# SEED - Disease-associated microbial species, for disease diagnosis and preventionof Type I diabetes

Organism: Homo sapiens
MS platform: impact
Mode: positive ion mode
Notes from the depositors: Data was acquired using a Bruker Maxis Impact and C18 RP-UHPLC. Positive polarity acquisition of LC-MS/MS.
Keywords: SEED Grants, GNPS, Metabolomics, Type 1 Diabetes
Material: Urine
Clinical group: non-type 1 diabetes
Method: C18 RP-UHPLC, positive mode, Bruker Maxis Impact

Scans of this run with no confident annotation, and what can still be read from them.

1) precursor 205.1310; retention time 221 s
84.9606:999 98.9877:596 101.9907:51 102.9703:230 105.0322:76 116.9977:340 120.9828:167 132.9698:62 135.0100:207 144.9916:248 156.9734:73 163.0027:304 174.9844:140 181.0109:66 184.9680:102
Reads as inorganic or metal-containing ion. This scan alone may not settle the call. Confidence 0.78.

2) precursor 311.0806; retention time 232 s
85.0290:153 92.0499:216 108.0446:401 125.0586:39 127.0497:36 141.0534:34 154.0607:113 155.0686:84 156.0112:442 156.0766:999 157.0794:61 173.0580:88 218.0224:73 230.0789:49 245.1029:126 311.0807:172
Likely Sulfadimethoxine, COc1cc(NS(=O)(=O)c2ccc(N)cc2)nc(OC)n1 (C12H14N4O4S, [M+H]+). Confidence 0.78.
Candidates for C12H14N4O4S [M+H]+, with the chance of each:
  Sulfadimethoxine, COc1cc(NS(=O)(=O)c2ccc(N)cc2)nc(OC)n1, p=0.78
  sulphamoprine, COc1cc(OC)nc(NS(=O)(=O)c2ccc(N)cc2)n1, p=0.09
  Sulfadoxine, COc1ncnc(NS(=O)(=O)c2ccc(N)cc2)c1OC, p=0.05
  none of these, p=0.08
Peak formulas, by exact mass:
  m/z 311.0807 precursor
  m/z 245.1029 C12H13N4O2+ loss of H2O2S
  m/z 156.0766 C6H10N3O2+ from *Nc1cc(OC)nc(OC)n1
  m/z 156.0112 C6H6NO2S+ from *S(=O)(=O)c1ccc(N)cc1
  m/z 154.0607 C6H8N3O2+ from *Nc1cc(OC)nc(OC)n1
  m/z 108.0446 C6H6NO+
  m/z 92.0499 C6H6N+ from *c1ccc(N)cc1
  m/z 85.0290 C4H5O2+

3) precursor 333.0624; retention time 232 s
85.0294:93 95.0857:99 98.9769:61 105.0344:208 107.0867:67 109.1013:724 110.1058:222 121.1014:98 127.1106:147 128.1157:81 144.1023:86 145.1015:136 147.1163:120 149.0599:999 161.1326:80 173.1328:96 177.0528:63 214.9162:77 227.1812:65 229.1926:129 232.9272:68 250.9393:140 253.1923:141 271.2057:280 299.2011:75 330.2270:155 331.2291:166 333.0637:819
Likely Sulfadimethoxine, COc1cc(NS(=O)(=O)c2ccc(N)cc2)nc(OC)n1 (C12H14N4O4S, [M+Na]+). Another ion of the same compound would help confirm this. Confidence 0.74.
Peak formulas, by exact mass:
  m/z 333.0637 precursor
  m/z 149.0599 C9H9O2+ loss of C3H5N4NaO2S
  m/z 121.1014 C9H13+
  m/z 109.1013 C8H13+
  m/z 107.0867 C8H11+
  m/z 105.0344 C7H5O+
  m/z 95.0857 C7H11+
  m/z 85.0294 C4H5O2+

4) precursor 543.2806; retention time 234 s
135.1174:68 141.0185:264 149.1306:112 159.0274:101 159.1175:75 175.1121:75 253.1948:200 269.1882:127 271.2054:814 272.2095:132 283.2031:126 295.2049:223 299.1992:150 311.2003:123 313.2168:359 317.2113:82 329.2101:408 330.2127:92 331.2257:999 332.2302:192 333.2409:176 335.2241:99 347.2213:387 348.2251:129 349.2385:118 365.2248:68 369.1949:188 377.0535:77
Ion C27H43O11+, likely [M+H]+ of C27H42O11; structure open. Confidence 0.72.
Candidates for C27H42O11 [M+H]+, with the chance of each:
  Cortolone-3-glucuronide, CC12CC(OC3OC(C(=O)O)C(O)C(O)C3O)CCC1CCC1C2C(=O)CC2(C)C1CCC2(O)C(O)CO, p=0.27
  CC12CCC(O)CC1CCC1C2C(O)CC2(C)C1CCC2(O)C(=O)COC1OC(C(=O)O)C(O)C(O)C1O, p=0.10
  CC12CCC(OC3OC(C(=O)O)C(O)C(O)C3O)CC1CCC1C2C(=O)CC2(C)C1CCC2(O)C(O)CO, p=0.09
  CC12CCC(O)CC1CCC1C2C(=O)CC2(C)C1CCC2(OC(=O)C(O)C(O)C(O)C(O)CO)C(=O)CO, p=0.05
  none of these, p=0.49
Peak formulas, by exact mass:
  m/z 369.1949 C19H29O7+ loss of C8H14O4
  m/z 349.2385 C21H33O4+ loss of C6H10O7
  m/z 347.2213 C21H31O4+ loss of C6H12O7
  m/z 335.2241 C20H31O4+
  m/z 333.2409 C21H33O3+
  m/z 331.2257 C21H31O3+
  m/z 329.2101 C21H29O3+
  m/z 317.2113 C20H29O3+
  m/z 313.2168 C21H29O2+
  m/z 299.1992 C20H27O2+
  m/z 295.2049 C21H27O+
  m/z 283.2031 C20H27O+
  m/z 271.2054 C19H27O+
  m/z 269.1882 C19H25O+
  m/z 253.1948 C19H25+
  m/z 175.1121 C12H15O+
  m/z 159.1175 C12H15+
  m/z 159.0274 C6H7O5+
  m/z 141.0185 C6H5O4+
  m/z 135.1174 C10H15+

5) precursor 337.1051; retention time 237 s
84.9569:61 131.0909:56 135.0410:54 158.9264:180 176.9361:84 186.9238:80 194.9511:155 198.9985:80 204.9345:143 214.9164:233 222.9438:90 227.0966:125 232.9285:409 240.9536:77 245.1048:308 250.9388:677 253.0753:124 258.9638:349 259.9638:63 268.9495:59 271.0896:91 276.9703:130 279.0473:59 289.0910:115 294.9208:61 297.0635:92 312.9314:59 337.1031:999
Tentative composition C18H18NaO5+. Another ion of the same compound would help confirm this. Some main peaks are unassigned, so the spectrum may be mixed.

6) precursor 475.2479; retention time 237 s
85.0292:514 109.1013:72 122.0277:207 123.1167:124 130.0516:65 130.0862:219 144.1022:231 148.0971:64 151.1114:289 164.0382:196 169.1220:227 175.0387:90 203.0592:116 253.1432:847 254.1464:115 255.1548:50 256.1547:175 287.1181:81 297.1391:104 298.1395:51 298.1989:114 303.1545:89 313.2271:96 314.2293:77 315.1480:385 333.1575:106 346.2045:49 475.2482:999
Ion C22H39N2O7S+, likely [M+H]+ of C22H38N2O7S; structure open. Confidence 0.77.
Candidates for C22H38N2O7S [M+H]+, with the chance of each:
  CCCCCC=CC(CC(=O)OC(CC(=O)[O-])C[N+](C)(C)C)SCC(NC(C)=O)C(=O)O (in silico), p=0.12
  CCCCCC=CC(CC(=O)OC(CCC(=O)[O-])[N+](C)(C)C)SCC(NC(C)=O)C(=O)O (in silico), p=0.04
  none of these, p=0.84
Peak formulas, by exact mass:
  m/z 475.2482 precursor
  m/z 346.2045 C17H32NO4S+ loss of C5H7NO3
  m/z 315.1480 C12H27O7S+ loss of C10H12N2
  m/z 313.2271 C20H29N2O+ loss of C2H10O6S
  m/z 303.1545 C13H23N2O6+ loss of C9H16OS
  m/z 298.1989 C16H28NO4+ loss of C6H11NO3S
  m/z 297.1391 C12H25O6S+ loss of C10H14N2O
  m/z 287.1181 C10H23O7S+ loss of C12H16N2
  m/z 256.1547 C13H22NO4+
  m/z 253.1432 C14H21O4+
  m/z 175.0387 C10H7O3+
  m/z 169.1220 C10H17O2+
  m/z 164.0382 C5H10NO3S+
  m/z 151.1114 C10H15O+
  m/z 148.0971 C6H14NO3+
  m/z 144.1022 C7H14NO2+
  m/z 130.0862 C6H12NO2+
  m/z 130.0516 C5H8NO3+
  m/z 123.1167 C9H15+
  m/z 122.0277 C3H8NO2S+
  m/z 109.1013 C8H13+
  m/z 85.0292 C4H5O2+

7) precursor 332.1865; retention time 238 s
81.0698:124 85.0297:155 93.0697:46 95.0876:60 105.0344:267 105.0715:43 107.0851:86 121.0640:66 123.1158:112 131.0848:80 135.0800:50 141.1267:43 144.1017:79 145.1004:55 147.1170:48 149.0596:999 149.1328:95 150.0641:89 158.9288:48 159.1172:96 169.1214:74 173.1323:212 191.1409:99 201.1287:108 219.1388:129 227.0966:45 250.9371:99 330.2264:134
Tentative composition C16H30NO4S+. This scan alone may not settle the call. Confidence 0.76.
Peak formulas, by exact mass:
  m/z 219.1388 C14H19O2+ loss of C2H11NO2S
  m/z 173.1323 C13H17+ loss of C3H13NO4S
  m/z 169.1214 C10H17O2+ loss of C6H13NO2S
  m/z 159.1172 C12H15+ loss of C4H15NO4S
  m/z 149.1328 C11H17+ loss of C5H13NO4S
  m/z 149.0596 C9H9O2+ loss of C7H21NO2S
  m/z 147.1170 C11H15+ loss of C5H15NO4S
  m/z 145.1004 C11H13+ loss of C5H17NO4S
  m/z 141.1267 C9H17O+ loss of C7H13NO3S
  m/z 135.0800 C9H11O+ loss of C7H19NO3S
  m/z 131.0848 C10H11+
  m/z 123.1158 C9H15+
  m/z 121.0640 C8H9O+
  m/z 107.0851 C8H11+
  m/z 105.0344 C7H5O+
  m/z 93.0697 C7H9+
  m/z 85.0297 C4H5O2+
  m/z 81.0698 C6H9+

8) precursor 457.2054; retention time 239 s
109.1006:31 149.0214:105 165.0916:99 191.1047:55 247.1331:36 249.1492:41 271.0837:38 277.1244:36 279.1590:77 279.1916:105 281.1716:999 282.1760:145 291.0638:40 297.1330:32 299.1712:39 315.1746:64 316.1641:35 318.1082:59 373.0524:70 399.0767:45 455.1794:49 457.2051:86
Ion C20H34NaO10+, likely [M+Na]+ of C20H34O10; structure open. Another ion of the same compound would help confirm this. Confidence 0.89.
Peak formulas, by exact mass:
  m/z 457.2051 precursor
  m/z 315.1746 C14H28NaO6+ loss of C6H6O4
  m/z 281.1716 C14H26NaO4+ loss of C6H8O6
  m/z 279.1916 C15H28NaO3+ loss of C5H6O7
  m/z 165.0916 C10H13O2+
  m/z 149.0214 C6H6NaO3+

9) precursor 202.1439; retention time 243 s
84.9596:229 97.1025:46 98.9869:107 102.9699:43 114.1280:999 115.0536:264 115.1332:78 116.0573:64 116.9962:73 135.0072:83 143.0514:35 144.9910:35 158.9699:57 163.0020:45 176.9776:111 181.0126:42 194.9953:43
Likely N-Acetylaminooctanoic acid, CCCCCCC(NC(C)=O)C(=O)O (C10H19NO3, [M+H]+). Likely class: Carboxylic acids and derivatives. Confidence 0.74.
Candidates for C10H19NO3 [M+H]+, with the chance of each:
  N-Acetylaminooctanoic acid, CCCCCCC(NC(C)=O)C(=O)O, p=0.74
  none of these, p=0.26
Peak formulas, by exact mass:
  m/z 114.1280 C7H16N+ loss of C3H4O3
  m/z 97.1025 C7H13+ loss of C3H7NO3

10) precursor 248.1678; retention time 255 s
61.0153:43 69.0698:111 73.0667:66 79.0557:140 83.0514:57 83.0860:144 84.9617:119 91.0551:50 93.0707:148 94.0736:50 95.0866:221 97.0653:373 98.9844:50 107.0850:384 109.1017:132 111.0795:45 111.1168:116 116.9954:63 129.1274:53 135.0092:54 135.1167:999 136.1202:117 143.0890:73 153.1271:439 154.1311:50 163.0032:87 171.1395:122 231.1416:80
Ion formula C12H26NO2S+; adduct and structure open. This scan alone may not settle the call. Confidence 0.96.
Peak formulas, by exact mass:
  m/z 231.1416 C12H23O2S+ loss of NH3
  m/z 171.1395 C10H19O2+ loss of C2H7NS
  m/z 153.1271 C10H17O+ loss of C2H9NOS
  m/z 143.0890 C8H15S+ loss of C4H11NO2
  m/z 135.1167 C10H15+ loss of C2H11NO2S
  m/z 129.1274 C8H17O+ loss of C4H9NOS
  m/z 111.1168 C8H15+ loss of C4H11NO2S
  m/z 111.0795 C7H11O+ loss of C5H15NOS
  m/z 109.1017 C8H13+ loss of C4H13NO2S
  m/z 107.0850 C8H11+ loss of C4H15NO2S
  m/z 97.0653 C6H9O+ loss of C6H17NOS
  m/z 95.0866 C7H11+ loss of C5H15NO2S
  m/z 93.0707 C7H9+ loss of C5H17NO2S
  m/z 91.0551 C7H7+ loss of C5H19NO2S
  m/z 83.0860 C6H11+ loss of C6H15NO2S
  m/z 79.0557 C6H7+ loss of C6H19NO2S
  m/z 73.0667 C4H9O+ loss of C8H17NOS
  m/z 69.0698 C5H9+ loss of C7H17NO2S

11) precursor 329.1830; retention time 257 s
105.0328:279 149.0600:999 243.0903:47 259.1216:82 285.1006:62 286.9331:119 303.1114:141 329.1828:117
Tentative composition C17H26N2NaO3+. This scan alone may not settle the call. Confidence 0.76.
Peak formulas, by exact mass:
  m/z 329.1828 precursor
  m/z 149.0600 C9H9O2+ loss of C8H17N2NaO

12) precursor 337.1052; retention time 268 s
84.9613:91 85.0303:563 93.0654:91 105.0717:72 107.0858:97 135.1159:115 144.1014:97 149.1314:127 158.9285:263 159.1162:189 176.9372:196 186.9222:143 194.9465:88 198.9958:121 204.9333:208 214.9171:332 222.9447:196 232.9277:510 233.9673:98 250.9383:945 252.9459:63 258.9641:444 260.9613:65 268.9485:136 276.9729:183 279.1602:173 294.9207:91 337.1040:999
Tentative composition C18H18NaO5+. Another ion of the same compound would help confirm this. Some main peaks are unassigned, so the spectrum may be mixed.

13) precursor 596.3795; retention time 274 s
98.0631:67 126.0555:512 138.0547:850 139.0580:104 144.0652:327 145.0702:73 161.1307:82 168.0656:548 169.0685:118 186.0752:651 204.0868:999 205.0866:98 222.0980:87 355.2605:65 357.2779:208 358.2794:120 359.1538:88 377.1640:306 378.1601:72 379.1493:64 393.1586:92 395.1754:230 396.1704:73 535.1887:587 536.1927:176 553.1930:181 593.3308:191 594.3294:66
Ion C32H54NO9+, likely [M+H]+ of C32H53NO9; structure open. Likely class: Steroids and steroid derivatives. Confidence 0.96.
Candidates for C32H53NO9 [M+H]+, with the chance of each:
  CC(=O)NC1C(OC2CC3C4CCC(C(C)CCC(=O)O)C4(C)CCC3C3(C)CCC(O)CC23)OC(CO)C(O)C1O, p=0.11
  CC(=O)NC1C(OC2CCC3(C)C(C2)CC(O)C2C3CCC3(C)C(C(C)CCC(=O)O)CCC23)OC(CO)C(O)C1O, p=0.11
  CC(=O)NC1C(OC2CCC3(C)C(CCC4C3CC(O)C3(C)C(C(C)CCC(=O)O)CCC43)C2)OC(CO)C(O)C1O, p=0.06
  CC(=O)NC1C(OC2CC3CC(O)CCC3(C)C3CCC4(C)C(C(C)CCC(=O)O)CCC4C23)OC(CO)C(O)C1O, p=0.05
  none of these, p=0.67
Peak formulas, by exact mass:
  m/z 396.1704 C19H26NO8+
  m/z 357.2779 C24H37O2+
  m/z 355.2605 C24H35O2+
  m/z 222.0980 C8H16NO6+
  m/z 205.0866 C12H13O3+
  m/z 204.0868 C8H14NO5+
  m/z 186.0752 C8H12NO4+
  m/z 168.0656 C8H10NO3+
  m/z 144.0652 C6H10NO3+
  m/z 138.0547 C7H8NO2+
  m/z 126.0555 C6H8NO2+

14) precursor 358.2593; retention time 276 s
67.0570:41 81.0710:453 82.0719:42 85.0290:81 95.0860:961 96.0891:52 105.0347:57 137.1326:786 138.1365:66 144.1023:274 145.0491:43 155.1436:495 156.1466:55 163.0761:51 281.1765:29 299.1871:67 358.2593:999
Ion C19H36NO5+, likely [M+H]+ of C19H35NO5; structure open. Confidence 0.79.
Peak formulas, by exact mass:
  m/z 358.2593 precursor
  m/z 299.1871 C16H27O5+ loss of C3H9N
  m/z 163.0761 C10H11O2+ loss of C9H25NO3
  m/z 155.1436 C10H19O+
  m/z 145.0491 C6H9O4+
  m/z 144.1023 C7H14NO2+
  m/z 137.1326 C10H17+
  m/z 105.0347 C7H5O+
  m/z 95.0860 C7H11+
  m/z 85.0290 C4H5O2+
  m/z 81.0710 C6H9+

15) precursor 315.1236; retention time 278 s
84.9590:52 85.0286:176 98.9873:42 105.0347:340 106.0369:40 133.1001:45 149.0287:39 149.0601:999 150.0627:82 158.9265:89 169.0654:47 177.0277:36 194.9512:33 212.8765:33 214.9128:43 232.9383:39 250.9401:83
Tentatively Diethylene glycol dibenzoate, O=C(OCCOCCOC(=O)c1ccccc1)c1ccccc1 (C18H18O5, [M+H]+). Confidence 0.61.
Candidates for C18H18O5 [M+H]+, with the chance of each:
  Diethylene glycol dibenzoate, O=C(OCCOCCOC(=O)c1ccccc1)c1ccccc1, p=0.61
  none of these, p=0.39
Peak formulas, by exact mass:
  m/z 169.0654 C12H9O+ loss of C6H10O4
  m/z 149.0601 C9H9O2+ loss of C9H10O3
  m/z 133.1001 C10H13+ loss of C8H6O5
  m/z 105.0347 C7H5O+
  m/z 85.0286 C4H5O2+

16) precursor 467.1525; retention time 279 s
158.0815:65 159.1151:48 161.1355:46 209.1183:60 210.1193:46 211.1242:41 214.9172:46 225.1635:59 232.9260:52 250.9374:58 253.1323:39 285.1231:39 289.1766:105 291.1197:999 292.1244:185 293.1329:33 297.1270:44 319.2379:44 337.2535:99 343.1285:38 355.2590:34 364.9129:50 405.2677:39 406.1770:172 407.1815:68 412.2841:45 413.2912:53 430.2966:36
Ion C20H28NaO11+, likely [M+Na]+ of C20H28O11; structure open. Confidence 0.84.
Peak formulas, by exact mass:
  m/z 291.1197 C14H20NaO5+ loss of C6H8O6
  m/z 289.1766 C16H26NaO3+ loss of C4H2O8
  m/z 209.1183 C12H17O3+

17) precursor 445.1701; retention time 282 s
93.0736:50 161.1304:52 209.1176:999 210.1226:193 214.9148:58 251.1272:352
Ion C20H29O11+, likely [M+H]+ of C20H28O11; structure open. Confidence 0.89.
Candidates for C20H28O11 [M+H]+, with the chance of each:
  CCCCCc1oc(CCC(=O)OC2OC(C(=O)O)C(O)C(O)C2O)c(C(=O)O)c1C (in silico), p=0.11
  none of these, p=0.89
Peak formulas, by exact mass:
  m/z 251.1272 C14H19O4+ loss of C6H10O7
  m/z 209.1176 C12H17O3+

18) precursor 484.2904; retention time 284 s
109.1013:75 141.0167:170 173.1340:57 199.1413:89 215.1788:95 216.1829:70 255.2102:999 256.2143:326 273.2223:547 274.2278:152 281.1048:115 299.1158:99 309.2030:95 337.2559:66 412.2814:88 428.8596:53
Tentatively Androsterone glucuronide, CC12CCC3C(CCC4CC(OC5OC(C(=O)O)C(O)C(O)C5O)CCC43C)C1CCC2=O or a related isomer (C25H38O8, [M+NH4]+). Likely class: Steroids and steroid derivatives. Confidence 0.64.
Candidates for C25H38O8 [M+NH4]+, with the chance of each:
  Androsterone glucuronide, CC12CCC3C(CCC4CC(OC5OC(C(=O)O)C(O)C(O)C5O)CCC43C)C1CCC2=O, p=0.64
  5alpha-dihydrotestosterone 17-O-(beta-glucuronate), CC12CCC(=O)CC1CCC1C2CCC2(C)C(OC3OC(C(=O)O)C(O)C(O)C3O)CCC12, p=0.07
  none of these, p=0.29
Peak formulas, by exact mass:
  m/z 309.2030 C18H29O4+ loss of C7H13NO4
  m/z 299.1158 C14H19O7+ loss of C11H23NO
  m/z 281.1048 C14H17O6+
  m/z 273.2223 C19H29O+
  m/z 255.2102 C19H27+
  m/z 215.1788 C16H23+
  m/z 173.1340 C13H17+
  m/z 141.0167 C6H5O4+
  m/z 109.1013 C8H13+

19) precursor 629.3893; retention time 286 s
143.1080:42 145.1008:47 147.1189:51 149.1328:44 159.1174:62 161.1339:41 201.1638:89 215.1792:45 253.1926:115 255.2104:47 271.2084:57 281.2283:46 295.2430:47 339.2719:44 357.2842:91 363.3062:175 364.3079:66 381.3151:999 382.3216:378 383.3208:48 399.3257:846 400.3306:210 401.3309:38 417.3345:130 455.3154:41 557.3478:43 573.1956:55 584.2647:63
Ion C33H57O11+, likely [M+H]+ of C33H56O11; structure open. Likely class: Steroids and steroid derivatives. Confidence 0.94.
Peak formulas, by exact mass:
  m/z 557.3478 C33H49O7+ loss of H8O4
  m/z 417.3345 C27H45O3+
  m/z 399.3257 C27H43O2+
  m/z 339.2719 C24H35O+
  m/z 295.2430 C22H31+
  m/z 281.2283 C21H29+
  m/z 271.2084 C19H27O+
  m/z 255.2104 C19H27+
  m/z 253.1926 C19H25+
  m/z 215.1792 C16H23+
  m/z 201.1638 C15H21+
  m/z 161.1339 C12H17+
  m/z 159.1174 C12H15+
  m/z 149.1328 C11H17+
  m/z 147.1189 C11H15+
  m/z 145.1008 C11H13+
  m/z 143.1080 C8H15O2+
